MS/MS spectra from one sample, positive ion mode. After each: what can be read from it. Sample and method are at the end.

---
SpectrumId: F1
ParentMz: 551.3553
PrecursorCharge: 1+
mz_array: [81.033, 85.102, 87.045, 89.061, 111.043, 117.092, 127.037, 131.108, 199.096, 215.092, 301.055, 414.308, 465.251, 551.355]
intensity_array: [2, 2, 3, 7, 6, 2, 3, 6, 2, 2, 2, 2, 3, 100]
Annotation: Composition C29H52NaO8+; not identified further. Another ion of the same compound would help confirm this. It comes off at 451 s.

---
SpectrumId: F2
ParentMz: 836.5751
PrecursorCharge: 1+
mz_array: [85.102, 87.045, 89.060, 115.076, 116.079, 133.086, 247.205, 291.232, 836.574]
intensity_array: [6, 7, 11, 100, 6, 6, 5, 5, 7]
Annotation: Fragments with one fitting formula: 115.076 C6H11O2+, 89.060 C4H9O2+, 87.045 C4H7O2+, 85.102 C6H13+. It comes off at 342 s.

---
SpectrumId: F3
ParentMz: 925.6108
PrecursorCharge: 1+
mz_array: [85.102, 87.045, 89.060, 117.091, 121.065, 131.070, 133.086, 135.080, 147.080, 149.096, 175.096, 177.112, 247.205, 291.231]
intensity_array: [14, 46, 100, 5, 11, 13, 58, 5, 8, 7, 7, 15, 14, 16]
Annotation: [M+H]+ of C47H88O17; best candidate, uncertain: CCCCCCCCCc1ccc(OCCOCCOCCOCCOCCOCCOCCOCCOCCOCCOCCOCCOCCOCCOCCOCCO)cc1. (p = 0.57). It comes off at 324 s.
Ranked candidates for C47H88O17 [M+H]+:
- CCCCCCCCCc1ccc(OCCOCCOCCOCCOCCOCCOCCOCCOCCOCCOCCOCCOCCOCCOCCOCCO)cc1 (0.57)
- none of these (0.43)
Assigned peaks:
- 291.231 C19H31O2+
- 247.205 C17H27O+
- 177.112 C8H17O4+
- 175.096 C8H15O4+
- 149.096 C10H13O+
- 147.080 C10H11O+
- 135.080 C9H11O+
- 131.070 C6H11O3+
- 121.065 C8H9O+
- 117.091 C6H13O2+
- 89.060 C4H9O2+
- 87.045 C4H7O2+
- 85.102 C6H13+

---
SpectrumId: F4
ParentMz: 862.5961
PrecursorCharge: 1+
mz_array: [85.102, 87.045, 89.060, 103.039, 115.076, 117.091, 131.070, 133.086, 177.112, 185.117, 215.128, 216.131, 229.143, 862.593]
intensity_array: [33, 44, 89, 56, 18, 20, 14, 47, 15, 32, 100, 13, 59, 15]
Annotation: Fragments with one fitting formula: 131.070 C6H11O3+, 117.091 C6H13O2+, 115.076 C6H11O2+, 103.039 C4H7O3+, 89.060 C4H9O2+, 87.045 C4H7O2+, 85.102 C6H13+. Commonly read as 89.060 (polyethylene glycol unit), though other structures fit. It comes off at 341 s.

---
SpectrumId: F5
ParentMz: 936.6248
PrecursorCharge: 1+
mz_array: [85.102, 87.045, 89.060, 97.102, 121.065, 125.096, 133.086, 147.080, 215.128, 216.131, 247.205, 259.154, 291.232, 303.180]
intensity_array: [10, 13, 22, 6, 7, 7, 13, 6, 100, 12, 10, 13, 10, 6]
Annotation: Fragments with one fitting formula: 125.096 C8H13O+, 121.065 C8H9O+, 97.102 C7H13+, 89.060 C4H9O2+, 87.045 C4H7O2+, 85.102 C6H13+. Commonly read as 89.060 (polyethylene glycol unit), though other structures fit. It comes off at 337 s.

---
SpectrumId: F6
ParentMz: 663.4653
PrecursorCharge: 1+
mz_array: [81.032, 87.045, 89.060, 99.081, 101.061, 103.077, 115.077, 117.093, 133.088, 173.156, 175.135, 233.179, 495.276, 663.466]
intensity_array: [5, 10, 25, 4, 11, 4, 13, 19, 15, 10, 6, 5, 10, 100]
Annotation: Best ion formula, uncertain: C33H68NaO11+. Another ion of the same compound would help confirm this. It comes off at 456 s.

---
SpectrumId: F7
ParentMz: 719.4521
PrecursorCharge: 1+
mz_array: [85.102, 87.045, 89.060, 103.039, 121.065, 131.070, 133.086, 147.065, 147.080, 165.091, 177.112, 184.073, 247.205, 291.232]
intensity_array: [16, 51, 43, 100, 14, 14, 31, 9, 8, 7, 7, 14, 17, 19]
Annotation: Fragments with one fitting formula: 131.070 C6H11O3+, 121.065 C8H9O+, 103.039 C4H7O3+, 89.060 C4H9O2+, 87.045 C4H7O2+, 85.102 C6H13+. Commonly read as 89.060 (polyethylene glycol unit), though other structures fit. It comes off at 325 s.

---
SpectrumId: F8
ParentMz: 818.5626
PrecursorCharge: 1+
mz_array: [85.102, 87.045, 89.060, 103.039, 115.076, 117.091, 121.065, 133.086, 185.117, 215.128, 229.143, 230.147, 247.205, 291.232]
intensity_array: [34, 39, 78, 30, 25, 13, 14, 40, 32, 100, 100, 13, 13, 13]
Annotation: Fragments with one fitting formula: 121.065 C8H9O+, 117.091 C6H13O2+, 115.076 C6H11O2+, 103.039 C4H7O3+, 89.060 C4H9O2+, 87.045 C4H7O2+, 85.102 C6H13+. Commonly read as 89.060 (polyethylene glycol unit), though other structures fit. It comes off at 340 s.

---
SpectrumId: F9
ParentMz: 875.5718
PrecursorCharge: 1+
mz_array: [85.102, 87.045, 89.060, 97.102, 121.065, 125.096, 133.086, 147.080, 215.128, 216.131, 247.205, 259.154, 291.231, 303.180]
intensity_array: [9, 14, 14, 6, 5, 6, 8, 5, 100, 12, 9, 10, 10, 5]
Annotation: Fragments with one fitting formula: 125.096 C8H13O+, 121.065 C8H9O+, 97.102 C7H13+, 89.060 C4H9O2+, 87.045 C4H7O2+, 85.102 C6H13+. It comes off at 336 s.

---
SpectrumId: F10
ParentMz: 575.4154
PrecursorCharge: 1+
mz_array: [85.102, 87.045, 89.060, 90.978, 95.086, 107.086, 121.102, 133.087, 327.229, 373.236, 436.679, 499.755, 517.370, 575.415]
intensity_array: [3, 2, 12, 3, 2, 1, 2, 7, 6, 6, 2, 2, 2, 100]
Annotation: Fragments with one fitting formula: 107.086 C8H11+, 95.086 C7H11+, 89.060 C4H9O2+, 87.045 C4H7O2+, 85.102 C6H13+. Commonly read as 89.060 (polyethylene glycol unit), though other structures fit. It comes off at 456 s.

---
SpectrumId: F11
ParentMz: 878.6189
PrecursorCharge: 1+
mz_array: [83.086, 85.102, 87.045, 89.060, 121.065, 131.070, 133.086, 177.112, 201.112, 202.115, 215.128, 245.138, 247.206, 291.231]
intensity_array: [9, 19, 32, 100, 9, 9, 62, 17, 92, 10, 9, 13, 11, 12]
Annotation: Fragments with one fitting formula: 131.070 C6H11O3+, 121.065 C8H9O+, 89.060 C4H9O2+, 87.045 C4H7O2+, 85.102 C6H13+, 83.086 C6H11+. Commonly read as 89.060 (polyethylene glycol unit), though other structures fit. It comes off at 334 s.

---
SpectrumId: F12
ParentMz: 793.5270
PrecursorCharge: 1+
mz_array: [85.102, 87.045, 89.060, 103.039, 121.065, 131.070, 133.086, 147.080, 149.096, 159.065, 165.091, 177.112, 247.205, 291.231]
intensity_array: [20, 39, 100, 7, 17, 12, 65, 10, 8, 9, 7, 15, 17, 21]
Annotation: Tentatively CCCCCCCCCc1ccc(OCCOCCOCCOCCOCCOCCOCCOCCOCCOCCOCCOCCOCCO)cc1 or a related isomer (C41H76O14, [M+H]+). (p = 0.52). It comes off at 329 s.
Ranked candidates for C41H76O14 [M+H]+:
- CCCCCCCCCc1ccc(OCCOCCOCCOCCOCCOCCOCCOCCOCCOCCOCCOCCOCCO)cc1 (0.31)
- CCC(C)CCC(CC)c1ccc(OCCOCCOCCOCCOCCOCCOCCOCCOCCOCCOCCOCCOCCO)cc1 (0.05)
- CCCCCCC(C)(C)c1ccc(OCCOCCOCCOCCOCCOCCOCCOCCOCCOCCOCCOCCOCCO)cc1 (0.03)
- none of these (0.61)
Assigned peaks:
- 291.231 C19H31O2+
- 247.205 C17H27O+
- 177.112 C8H17O4+
- 165.091 C10H13O2+
- 159.065 C7H11O4+
- 149.096 C10H13O+
- 147.080 C10H11O+
- 131.070 C6H11O3+
- 121.065 C8H9O+
- 103.039 C4H7O3+
- 89.060 C4H9O2+
- 87.045 C4H7O2+
- 85.102 C6H13+

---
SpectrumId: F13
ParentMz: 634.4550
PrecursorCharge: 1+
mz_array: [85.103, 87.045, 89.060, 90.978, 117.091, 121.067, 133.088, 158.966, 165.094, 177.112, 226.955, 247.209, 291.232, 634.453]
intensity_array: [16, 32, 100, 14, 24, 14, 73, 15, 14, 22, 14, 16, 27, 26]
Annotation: Fragments with one fitting formula: 117.091 C6H13O2+, 89.060 C4H9O2+, 87.045 C4H7O2+. Commonly read as 89.060 (polyethylene glycol unit), though other structures fit. It comes off at 455 s.

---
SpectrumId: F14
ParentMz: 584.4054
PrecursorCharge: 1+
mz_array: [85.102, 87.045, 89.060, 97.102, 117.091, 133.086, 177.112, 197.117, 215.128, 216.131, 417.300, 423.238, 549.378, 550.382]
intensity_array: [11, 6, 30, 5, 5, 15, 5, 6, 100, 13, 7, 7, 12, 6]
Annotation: Fragments with one fitting formula: 117.091 C6H13O2+, 97.102 C7H13+, 89.060 C4H9O2+, 87.045 C4H7O2+, 85.102 C6H13+. Commonly read as 89.060 (polyethylene glycol unit), though other structures fit. It comes off at 340 s.

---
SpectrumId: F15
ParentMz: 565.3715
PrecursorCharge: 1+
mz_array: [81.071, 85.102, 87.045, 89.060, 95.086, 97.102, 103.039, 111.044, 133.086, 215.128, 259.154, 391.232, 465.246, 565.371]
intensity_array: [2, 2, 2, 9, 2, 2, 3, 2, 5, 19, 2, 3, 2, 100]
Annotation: Best ion formula, uncertain: C30H54NaO8+. Another ion of the same compound would help confirm this. (p = 0.77). It comes off at 334 s.
Assigned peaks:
- 565.371 C30H54NaO8+ precursor
- 465.246 C23H38NaO8+
- 259.154 C13H23O5+
- 215.128 C11H19O4+
- 111.044 C6H7O2+
- 103.039 C4H7O3+
- 97.102 C7H13+
- 95.086 C7H11+
- 87.045 C4H7O2+
- 85.102 C6H13+
- 81.071 C6H9+

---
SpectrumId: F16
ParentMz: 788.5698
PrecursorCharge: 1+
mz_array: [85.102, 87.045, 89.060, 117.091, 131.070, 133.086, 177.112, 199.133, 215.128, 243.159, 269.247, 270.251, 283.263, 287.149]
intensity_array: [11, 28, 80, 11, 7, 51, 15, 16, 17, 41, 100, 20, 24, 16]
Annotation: C39H82NO14+; most likely C39H78O14 as [M+NH4]+. No structure assigned. A better scan would help confirm this. (p = 0.71). It comes off at 342 s.
Ranked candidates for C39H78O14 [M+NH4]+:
- CCCCCCCCCCCCCCC(=O)OCCOCCOCCOCCOCCOCCOCCOCCOCCOCCOCCOCCO (0.28)
- none of these (0.72)
Assigned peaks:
- 287.149 C14H23O6+
- 283.263 C18H35O2+
- 269.247 C17H33O2+
- 243.159 C13H23O4+
- 215.128 C11H19O4+
- 199.133 C11H19O3+
- 177.112 C8H17O4+
- 131.070 C6H11O3+
- 117.091 C6H13O2+
- 89.060 C4H9O2+
- 87.045 C4H7O2+
- 85.102 C6H13+

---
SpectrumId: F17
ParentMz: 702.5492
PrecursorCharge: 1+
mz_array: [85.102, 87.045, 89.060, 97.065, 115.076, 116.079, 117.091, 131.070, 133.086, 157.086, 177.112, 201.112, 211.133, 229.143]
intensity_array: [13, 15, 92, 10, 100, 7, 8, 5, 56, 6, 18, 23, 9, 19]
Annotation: Candidate ion formulas, none certain: C39H76NO9+ (89% of fragment height). Top candidate: [M+H]+ of C39H75NO9. Under C39H76NO9+: assigned ions: 229.143 C12H21O4+, 211.133 C12H19O3+, 201.112 C10H17O4+, 157.086 C8H13O3+, 131.070 C6H11O3+, 117.091 C6H13O2+, 115.076 C6H11O2+, 97.065 C6H9O+, 87.045 C4H7O2+, 85.102 C6H13+. It comes off at 338 s.

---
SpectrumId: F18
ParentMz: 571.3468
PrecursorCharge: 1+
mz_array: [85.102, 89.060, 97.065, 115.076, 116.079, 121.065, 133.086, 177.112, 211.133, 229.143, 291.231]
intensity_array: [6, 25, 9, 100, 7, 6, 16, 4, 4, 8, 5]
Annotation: Candidate ion formulas, none certain: C30H51O10+ (93% of fragment height). Under C30H51O10+: assigned ions: 291.231 C19H31O2+, 229.143 C12H21O4+, 211.133 C12H19O3+, 177.112 C8H17O4+, 121.065 C8H9O+, 115.076 C6H11O2+, 97.065 C6H9O+, 89.060 C4H9O2+, 85.102 C6H13+. It comes off at 331 s.

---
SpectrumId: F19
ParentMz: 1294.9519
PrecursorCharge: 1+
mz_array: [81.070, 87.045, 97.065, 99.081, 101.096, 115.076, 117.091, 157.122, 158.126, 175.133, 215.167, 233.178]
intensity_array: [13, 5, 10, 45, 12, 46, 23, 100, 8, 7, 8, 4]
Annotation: Fragments with one fitting formula: 117.091 C6H13O2+, 115.076 C6H11O2+, 101.096 C6H13O+, 99.081 C6H11O+, 97.065 C6H9O+, 81.070 C6H9+. It comes off at 384 s.

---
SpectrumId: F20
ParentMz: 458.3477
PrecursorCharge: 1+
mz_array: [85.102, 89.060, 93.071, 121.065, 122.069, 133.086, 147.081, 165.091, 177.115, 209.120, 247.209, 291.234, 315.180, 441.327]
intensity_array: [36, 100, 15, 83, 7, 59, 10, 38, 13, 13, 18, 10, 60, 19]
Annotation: Tentatively CCCCCCCCCc1ccc(OCCOCCOCCOCCOCCO)cc1 or a related isomer (C25H44O6, [M+NH4]+). Class: Benzene and substituted derivatives. (p = 0.51). It comes off at 407 s.
Ranked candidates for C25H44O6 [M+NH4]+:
- CCCCCCC(C)(C)c1ccc(OCCOCCOCCOCCOCCO)cc1 (0.28)
- CCCCCCCCCc1ccc(OCCOCCOCCOCCOCCO)cc1 (0.14)
- none of these (0.58)
Assigned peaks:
- 315.180 C16H27O6+
- 209.120 C15H15N+•
- 165.091 C10H13O2+
- 147.081 C10H11O+
- 121.065 C8H9O+
- 85.102 C6H13+

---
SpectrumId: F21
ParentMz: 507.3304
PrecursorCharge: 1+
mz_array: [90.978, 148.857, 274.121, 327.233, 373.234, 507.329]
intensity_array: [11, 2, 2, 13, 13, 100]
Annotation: Composition C27H48NaO7+; not identified further. Another ion of the same compound would help confirm this. It comes off at 451 s.

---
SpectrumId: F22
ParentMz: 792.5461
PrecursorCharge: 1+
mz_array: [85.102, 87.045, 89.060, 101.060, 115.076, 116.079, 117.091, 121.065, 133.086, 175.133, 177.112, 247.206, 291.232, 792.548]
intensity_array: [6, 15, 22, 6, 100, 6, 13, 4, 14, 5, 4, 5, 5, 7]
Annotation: Fragments with one fitting formula: 117.091 C6H13O2+, 115.076 C6H11O2+, 101.060 C5H9O2+, 89.060 C4H9O2+, 87.045 C4H7O2+, 85.102 C6H13+. Commonly read as 89.060 (polyethylene glycol unit), though other structures fit. It comes off at 344 s.

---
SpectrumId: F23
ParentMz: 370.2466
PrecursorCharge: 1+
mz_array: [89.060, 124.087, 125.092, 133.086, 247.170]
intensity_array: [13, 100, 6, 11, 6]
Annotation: Fragments with one fitting formula: 124.087 C6H10N3+, 89.060 C4H9O2+. It comes off at 476 s.

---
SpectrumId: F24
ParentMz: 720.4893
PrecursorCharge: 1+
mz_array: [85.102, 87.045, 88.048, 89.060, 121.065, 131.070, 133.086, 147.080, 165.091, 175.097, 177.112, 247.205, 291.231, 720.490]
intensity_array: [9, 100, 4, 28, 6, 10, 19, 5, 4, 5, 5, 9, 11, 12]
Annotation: Likely CCCCCCCCCc1ccc(OCCOCCOCCOCCOCCOCCOCCOCCOCCOCCOC(C)=O)cc1 (C37H66O12, [M+NH4]+). (p = 0.73). It comes off at 335 s.
Ranked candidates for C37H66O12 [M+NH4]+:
- CCCCCCCCCc1ccc(OCCOCCOCCOCCOCCOCCOCCOCCOCCOCCOC(C)=O)cc1 (0.73)
- none of these (0.27)
Assigned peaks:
- 720.490 C37H70NO12+ precursor
- 291.231 C19H31O2+ (*CCOCCOc1ccc(CCCCCCCCC)cc1)
- 247.205 C17H27O+ (*CCOc1ccc(CCCCCCCCC)cc1)
- 177.112 C8H17O4+ (*CCOCCOCCOC(C)=O)
- 175.097 C8H15O4+ (*CCOCCOCCOC(C)=O)
- 165.091 C10H13O2+
- 147.080 C10H11O+
- 131.070 C6H11O3+ (*CCOCCOC(C)=O)
- 121.065 C8H9O+
- 89.060 C4H9O2+ (*CCOC(C)=O)
- 87.045 C4H7O2+ (*CCOC(C)=O)
- 85.102 C6H13+ (*CCCCCC)

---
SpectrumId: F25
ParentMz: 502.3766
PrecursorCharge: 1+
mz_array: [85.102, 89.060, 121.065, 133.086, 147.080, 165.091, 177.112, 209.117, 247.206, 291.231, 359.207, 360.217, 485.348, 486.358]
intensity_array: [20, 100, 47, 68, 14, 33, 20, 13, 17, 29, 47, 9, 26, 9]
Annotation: Tentatively CCCCCCCCCc1ccc(OCCOCCOCCOCCOCCOCCO)cc1 or a related isomer (C27H48O7, [M+NH4]+). (p = 0.51). It comes off at 453 s.
Ranked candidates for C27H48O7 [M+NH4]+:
- CCCCCCC(C)(C)c1ccc(OCCOCCOCCOCCOCCOCCO)cc1 (0.21)
- CCCCCCCCCc1ccc(OCCOCCOCCOCCOCCOCCO)cc1 (0.14)
- none of these (0.65)
Assigned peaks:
- 485.348 C27H49O7+ (loss of NH3)
- 359.207 C18H31O7+
- 247.206 C17H27O+
- 209.117 C12H17O3+
- 165.091 C10H13O2+
- 147.080 C10H11O+
- 121.065 C8H9O+
- 85.102 C6H13+

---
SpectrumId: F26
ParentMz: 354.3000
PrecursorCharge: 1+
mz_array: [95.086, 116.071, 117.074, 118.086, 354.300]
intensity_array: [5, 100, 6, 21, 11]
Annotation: Tentatively N-Palmitoyl proline, CCCCCCCCCCCCCCCC(=O)N1CCCC1C(=O)O or a related isomer (C21H39NO3, [M+H]+). (p = 0.68). It comes off at 346 s.
Ranked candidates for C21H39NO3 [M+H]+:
- N-Palmitoyl proline, CCCCCCCCCCCCCCCC(=O)N1CCCC1C(=O)O (0.68)
- none of these (0.32)
Assigned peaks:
- 354.300 C21H40NO3+ precursor
- 118.086 C5H12NO2+
- 116.071 C5H10NO2+
- 95.086 C7H11+

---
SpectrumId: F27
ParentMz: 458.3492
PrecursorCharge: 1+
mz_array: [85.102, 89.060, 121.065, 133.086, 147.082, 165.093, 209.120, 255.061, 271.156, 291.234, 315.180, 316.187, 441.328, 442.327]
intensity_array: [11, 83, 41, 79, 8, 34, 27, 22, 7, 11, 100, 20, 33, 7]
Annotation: Fragments with one fitting formula: 121.065 C8H9O+, 89.060 C4H9O2+. Commonly read as 89.060 (polyethylene glycol unit), though other structures fit. Candidate ion formulas, none certain: C25H48NO6+ (57% of fragment height). It comes off at 457 s.

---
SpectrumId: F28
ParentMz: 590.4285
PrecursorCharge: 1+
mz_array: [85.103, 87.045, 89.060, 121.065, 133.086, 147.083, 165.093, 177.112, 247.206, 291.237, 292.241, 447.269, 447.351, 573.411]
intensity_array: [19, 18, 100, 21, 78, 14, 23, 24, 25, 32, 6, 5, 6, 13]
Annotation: Fragments with one fitting formula: 121.065 C8H9O+, 89.060 C4H9O2+. Commonly read as 89.060 (polyethylene glycol unit), though other structures fit. It comes off at 456 s.

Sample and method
Listed for the study as a whole: Homo sapiens, environmental samples
Instrument: Orbitrap (Q-Exactive)
Study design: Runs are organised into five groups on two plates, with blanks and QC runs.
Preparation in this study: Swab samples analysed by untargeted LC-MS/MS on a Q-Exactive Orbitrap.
Material: swab
MassIVE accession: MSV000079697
